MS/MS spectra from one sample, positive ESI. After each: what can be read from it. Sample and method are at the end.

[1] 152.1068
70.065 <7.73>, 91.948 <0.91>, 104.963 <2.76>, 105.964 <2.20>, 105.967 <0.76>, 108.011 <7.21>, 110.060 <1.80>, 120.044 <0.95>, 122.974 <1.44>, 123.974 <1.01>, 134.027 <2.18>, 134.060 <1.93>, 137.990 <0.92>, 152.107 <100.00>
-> Composition C9H14NO+; not identified further. RT 9.3 min.

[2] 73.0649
55.054 <100.00> [C4H7+ (loss of H2O)], 73.065 <66.89> [C4H9O+ (precursor)]
-> Ion C4H9O+, likely [M+H]+ of C4H8O; structure open. Likely class: Organooxygen compounds. RT 9.3 min.
Chance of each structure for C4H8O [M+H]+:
  Butanone, CCC(C)=O 47%
  2-methylpropanal, CC(C)C=O 11%
  something else 42%

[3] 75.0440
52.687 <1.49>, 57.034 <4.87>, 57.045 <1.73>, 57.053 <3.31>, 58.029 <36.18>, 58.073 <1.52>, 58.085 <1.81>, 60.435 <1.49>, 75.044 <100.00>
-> Ion C3H7O2+, likely [M+H]+ of C3H6O2; structure open. RT 9.3 min.

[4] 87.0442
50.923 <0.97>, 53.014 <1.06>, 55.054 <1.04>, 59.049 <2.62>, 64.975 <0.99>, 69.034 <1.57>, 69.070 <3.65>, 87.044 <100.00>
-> Best ion formula, uncertain: C4H7O2+. A better scan would help confirm this. RT 9.4 min.

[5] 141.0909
57.070 <16.35> [C4H9+ (loss of C4H4O2)], 59.061 <43.33>, 71.049 <17.79> [C4H7O+ (loss of C4H6O)], 71.086 <13.08> [C5H11+ (loss of C3H2O2)], 81.070 <27.04> [C6H9+ (loss of C2H4O2)], 83.086 <15.26> [C6H11+ (loss of C2H2O2)], 85.065 <16.45> [C5H9O+ (loss of C3H4O)], 95.049 <12.49> [C6H7O+ (loss of C2H6O)], 95.086 <100.00> [C7H11+ (loss of CH2O2)], 99.044 <13.05> [C5H7O2+ (loss of C3H6)], 123.055 <14.00>, 123.080 <35.86> [C8H11O+ (loss of H2O)], 127.016 <25.28>, 141.091 <55.77> [C8H13O2+ (precursor)]
-> Ion C8H13O2+, likely [M+H]+ of C8H12O2; structure open. RT 9.4 min.

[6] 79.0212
61.011 <19.96> [C2H5S+ (loss of H2O)], 62.019 <4.50>, 62.990 <1.89>, 63.998 <52.98>, 79.021 <100.00> [C2H7OS+ (precursor)]
-> C2H6OS, seen as [M+H]+; assigned to Dimethyl sulfoxide, C[S+](C)[O-]. RT 9.4 min.
Chance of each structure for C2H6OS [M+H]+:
  Dimethyl sulfoxide, C[S+](C)[O-] 90%
  something else 10%

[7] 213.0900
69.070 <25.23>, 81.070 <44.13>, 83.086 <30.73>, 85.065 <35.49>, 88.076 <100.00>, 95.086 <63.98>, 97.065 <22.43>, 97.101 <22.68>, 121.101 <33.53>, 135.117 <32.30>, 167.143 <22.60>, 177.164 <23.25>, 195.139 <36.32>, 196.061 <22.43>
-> Fragments with one fitting formula: 135.117 C10H15+, 121.101 C9H13+, 95.086 C7H11+, 88.076 C4H10NO+, 83.086 C6H11+, 81.070 C6H9+, 69.070 C5H9+. Formula: undetermined. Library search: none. RT 9.4 min.

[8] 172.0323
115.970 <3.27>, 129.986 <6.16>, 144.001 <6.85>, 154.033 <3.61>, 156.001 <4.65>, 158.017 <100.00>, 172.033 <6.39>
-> Reads as metal adduct ion. RT 9.4 min.

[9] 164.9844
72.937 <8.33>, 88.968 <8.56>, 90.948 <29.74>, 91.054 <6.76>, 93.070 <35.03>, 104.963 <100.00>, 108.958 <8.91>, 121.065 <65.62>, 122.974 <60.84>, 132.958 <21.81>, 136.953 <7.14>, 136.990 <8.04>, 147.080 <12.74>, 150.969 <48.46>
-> Probably not a sample metabolite as such: iron adduct ion, FeC3H9O4+. RT 9.4 min.

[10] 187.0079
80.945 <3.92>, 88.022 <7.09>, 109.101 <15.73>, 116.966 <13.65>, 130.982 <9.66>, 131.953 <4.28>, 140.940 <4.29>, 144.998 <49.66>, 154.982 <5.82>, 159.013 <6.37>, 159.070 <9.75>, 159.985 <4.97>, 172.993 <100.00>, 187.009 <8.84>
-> Mass differences fit C2H2O to 144.998. Formula: undetermined. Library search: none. RT 9.5 min.

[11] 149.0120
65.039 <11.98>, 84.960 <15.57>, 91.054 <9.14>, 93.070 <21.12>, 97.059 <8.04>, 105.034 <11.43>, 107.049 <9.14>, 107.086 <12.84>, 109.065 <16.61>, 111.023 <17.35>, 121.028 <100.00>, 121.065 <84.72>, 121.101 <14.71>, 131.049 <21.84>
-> Formula: undetermined. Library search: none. RT 9.5 min.

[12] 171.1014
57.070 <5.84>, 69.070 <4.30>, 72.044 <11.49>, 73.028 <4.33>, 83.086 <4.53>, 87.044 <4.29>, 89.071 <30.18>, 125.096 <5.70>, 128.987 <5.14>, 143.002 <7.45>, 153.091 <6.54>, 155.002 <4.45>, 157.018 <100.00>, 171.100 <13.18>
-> Best ion formula, uncertain: C9H15O3+. This ion alone may not settle the call. RT 9.5 min.

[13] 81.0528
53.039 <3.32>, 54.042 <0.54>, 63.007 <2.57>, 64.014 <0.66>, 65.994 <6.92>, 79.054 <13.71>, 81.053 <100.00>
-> Best ion formula, uncertain: C5H6N+. What was isolated is the M+1 isotope of that ion. RT 9.5 min.

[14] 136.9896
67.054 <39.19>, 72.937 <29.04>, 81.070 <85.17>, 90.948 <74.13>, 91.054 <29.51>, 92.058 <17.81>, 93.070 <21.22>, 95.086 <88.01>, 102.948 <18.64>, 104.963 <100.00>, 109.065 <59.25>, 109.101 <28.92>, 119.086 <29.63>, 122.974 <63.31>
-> Probably not a sample metabolite as such: iron adduct ion, FeC2H9O3+. RT 9.5 min.

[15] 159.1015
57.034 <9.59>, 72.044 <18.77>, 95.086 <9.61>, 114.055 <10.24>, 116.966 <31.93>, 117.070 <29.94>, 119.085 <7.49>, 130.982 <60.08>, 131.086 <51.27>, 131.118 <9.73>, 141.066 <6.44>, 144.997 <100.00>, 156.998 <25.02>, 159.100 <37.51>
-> Best ion formula, uncertain: C8H15O3+. This ion alone may not settle the call. RT 9.5 min.

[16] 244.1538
70.977 <7.68>, 75.035 <8.38>, 79.016 <15.14>, 89.060 <50.74> [C4H9O2+], 121.065 <100.00> [C8H9O+], 133.086 <17.18> [C6H13O3+], 139.075 <8.45> [C8H11O2+], 165.091 <68.76> [C10H13O2+ (loss of C2H9NO2)], 227.127 <19.82> [C12H19O4+ (loss of NH3)]
-> Tentatively 2-[2-(2-phenoxyethoxy)ethoxy]ethanol, OCCOCCOCCOc1ccccc1 (C12H18O4, [M+NH4]+). Likely class: Phenol ethers. RT 9.5 min.
Chance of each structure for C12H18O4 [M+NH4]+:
  2-[2-(2-phenoxyethoxy)ethoxy]ethanol, OCCOCCOCCOc1ccccc1 63%
  something else 37%

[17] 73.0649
53.039 <4.80>, 55.054 <100.00> [C4H7+ (loss of H2O)], 58.042 <3.99>, 73.065 <71.09> [C4H9O+ (precursor)]
-> Ion C4H9O+, likely [M+H]+ of C4H8O; structure open. Likely class: Organooxygen compounds. RT 9.5 min.
Chance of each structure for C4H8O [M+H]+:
  Butanone, CCC(C)=O 47%
  2-methylpropanal, CC(C)C=O 11%
  something else 42%

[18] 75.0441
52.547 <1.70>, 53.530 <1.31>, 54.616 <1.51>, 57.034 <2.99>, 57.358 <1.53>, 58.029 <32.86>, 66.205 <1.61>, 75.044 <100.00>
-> Ion C3H7O2+, likely [M+H]+ of C3H6O2; structure open. RT 9.5 min.

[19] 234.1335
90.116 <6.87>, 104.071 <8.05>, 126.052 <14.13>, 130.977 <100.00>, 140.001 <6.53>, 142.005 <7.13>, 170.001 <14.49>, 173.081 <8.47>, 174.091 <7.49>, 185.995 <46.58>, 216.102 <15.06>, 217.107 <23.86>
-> Best ion formula, uncertain: C10H20NO5+. This ion alone may not settle the call. RT 9.5 min.

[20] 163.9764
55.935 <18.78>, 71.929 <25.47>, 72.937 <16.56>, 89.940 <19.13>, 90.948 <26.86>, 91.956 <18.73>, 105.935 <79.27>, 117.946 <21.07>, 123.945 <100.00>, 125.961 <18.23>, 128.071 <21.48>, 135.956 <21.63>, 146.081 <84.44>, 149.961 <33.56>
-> Reads as inorganic or metal-containing ion. RT 9.6 min.

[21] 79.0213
61.011 <19.47> [C2H5S+ (loss of H2O)], 62.019 <4.50>, 62.990 <1.91>, 63.998 <54.35>, 79.021 <100.00> [C2H7OS+ (precursor)]
-> C2H6OS, seen as [M+H]+; assigned to Dimethyl sulfoxide, C[S+](C)[O-]. RT 9.6 min.
Chance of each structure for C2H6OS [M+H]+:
  Dimethyl sulfoxide, C[S+](C)[O-] 90%
  something else 10%

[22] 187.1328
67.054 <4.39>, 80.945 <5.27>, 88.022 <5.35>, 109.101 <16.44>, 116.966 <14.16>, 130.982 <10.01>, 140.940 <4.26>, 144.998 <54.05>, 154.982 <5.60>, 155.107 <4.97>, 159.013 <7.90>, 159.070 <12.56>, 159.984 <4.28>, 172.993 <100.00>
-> Best ion formula, uncertain: C10H19O3+. The call may need more than this one scan. Some main peaks are unassigned, so the spectrum may be mixed. RT 9.6 min.

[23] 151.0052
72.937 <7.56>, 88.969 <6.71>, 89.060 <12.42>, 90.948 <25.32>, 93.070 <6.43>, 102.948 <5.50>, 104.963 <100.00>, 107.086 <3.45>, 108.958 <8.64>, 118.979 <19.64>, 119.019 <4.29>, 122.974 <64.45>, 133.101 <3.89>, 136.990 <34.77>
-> Reads as inorganic or metal-containing ion. RT 9.6 min.

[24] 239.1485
89.060 <100.00> [C4H9O2+ (*CCOCCO)], 107.071 <3.03>, 133.086 <33.89> [C6H13O3+ (*CCOCCOCCO)]
-> Likely pentaethylene glycol, OCCOCCOCCOCCOCCO (C10H22O6, [M+H]+). Likely class: Organooxygen compounds. RT 9.6 min.
Chance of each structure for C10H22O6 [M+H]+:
  pentaethylene glycol, OCCOCCOCCOCCOCCO 90%
  something else 10%

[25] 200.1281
69.011 <6.79>, 74.096 <21.76>, 75.100 <8.49>, 89.060 <43.66> [C4H9O2+], 93.911 <6.57>, 95.049 <7.19> [C6H7O+], 121.065 <68.10> [C8H9O+ (loss of C2H9NO2)], 140.034 <6.10>, 144.998 <20.31>, 165.091 <14.56> [C10H13O2+ (loss of H2O + NH3)], 172.097 <11.90> [C8H14NO3+ (loss of C2H4)], 183.102 <17.31> [C10H15O3+ (loss of NH3)], 186.024 <100.00>, 200.128 <98.09> [C10H18NO3+ (precursor)]
-> Composition C10H18NO3+; not identified further. Likely class: Phenol ethers. RT 9.6 min.

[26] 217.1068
83.049 <6.07> [C5H7O+], 83.086 <4.41> [C6H11+], 85.065 <3.87> [C5H9O+], 89.060 <11.46> [C4H9O2+], 101.060 <7.03> [C5H9O2+], 111.044 <36.40> [C6H7O2+], 129.055 <14.12> [C6H9O3+ (loss of C4H8O2)], 155.070 <94.97> [C8H11O3+ (loss of C2H6O2)], 173.081 <67.04> [C8H13O4+ (loss of C2H4O)], 189.087 <3.09>, 199.097 <8.86> [C10H15O4+ (loss of H2O)], 217.106 <100.00> [C10H17O5+ (precursor)]
-> [M+H]+ of C10H16O5; a weak lead is Lactone G (AA-DEG), O=C1CCCCC(=O)OCCOCCO1 or something close to it. RT 9.6 min.
Chance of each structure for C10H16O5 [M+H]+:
  Lactone G (AA-DEG), O=C1CCCCC(=O)OCCOCCO1 47%
  something else 53%

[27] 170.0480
70.065 <6.00> [C4H8N+ (loss of H4O4S)], 108.011 <9.58> [C2H6NO2S+ (loss of C2H6O2)], 134.027 <2.26>, 152.038 <61.52> [C4H10NO3S+ (loss of H2O)], 159.013 <6.20>, 170.048 <100.00> [C4H12NO4S+ (precursor)]
-> Tentatively 2-(2-hydroxyethylamino)ethanesulfonic acid, O=S(=O)(O)CCNCCO (C4H11NO4S, [M+H]+). Likely class: Organic sulfonic acids and derivatives. RT 9.6 min.
Chance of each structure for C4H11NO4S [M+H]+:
  2-(2-hydroxyethylamino)ethanesulfonic acid, O=S(=O)(O)CCNCCO 58%
  something else 42%

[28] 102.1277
56.050 <3.05>, 57.034 <0.95>, 57.070 <8.59> [C4H9+ (loss of C2H7N)], 58.065 <12.57> [C3H8N+ (loss of C3H8)], 60.045 <3.28>, 72.081 <2.32> [C4H10N+ (loss of C2H6)], 74.060 <16.19>, 74.096 <12.53> [C4H12N+ (loss of C2H4)], 84.044 <1.08>, 84.081 <2.05>, 85.029 <3.89>, 85.065 <1.98>, 102.128 <100.00> [C6H16N+ (precursor)]
-> Composition C6H16N+; not identified further. Likely class: Organonitrogen compounds. RT 9.6 min.

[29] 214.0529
95.049 <4.32> [C6H7O+], 108.044 <7.48> [C6H6NO+], 110.060 <5.31> [C6H8NO+], 141.001 <20.64> [C6H5O2S+ (loss of C3H7NO)], 154.032 <100.00> [C7H8NOS+ (loss of C2H4O2)], 158.027 <12.70> [C6H8NO2S+ (loss of C3H4O)], 196.043 <22.31> [C9H10NO2S+ (loss of H2O)], 196.064 <3.19>, 214.053 <47.22> [C9H12NO3S+ (precursor)]
-> Tentatively N-(4-hydroxy-3-methylsulfinylphenyl)acetamide, CC(=O)Nc1ccc(O)c(S(C)=O)c1 (C9H11NO3S, [M+H]+). RT 9.7 min.
Chance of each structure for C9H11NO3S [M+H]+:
  N-(4-hydroxy-3-methylsulfinylphenyl)acetamide, CC(=O)Nc1ccc(O)c(S(C)=O)c1 64%
  something else 36%

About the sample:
MS platform: Q Exactive HF
Preparation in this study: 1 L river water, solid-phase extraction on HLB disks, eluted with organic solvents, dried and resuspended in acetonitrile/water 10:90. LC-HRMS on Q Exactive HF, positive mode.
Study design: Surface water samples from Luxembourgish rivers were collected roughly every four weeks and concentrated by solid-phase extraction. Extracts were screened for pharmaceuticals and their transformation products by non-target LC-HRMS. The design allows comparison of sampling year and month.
This injection: method: LC-HRMS Q Exactive HF, positive mode; material: river surface water; setting: river, Luxembourg monitoring; extract: solid-phase extraction (HLB disk), acetonitrile/water 10:90
Title: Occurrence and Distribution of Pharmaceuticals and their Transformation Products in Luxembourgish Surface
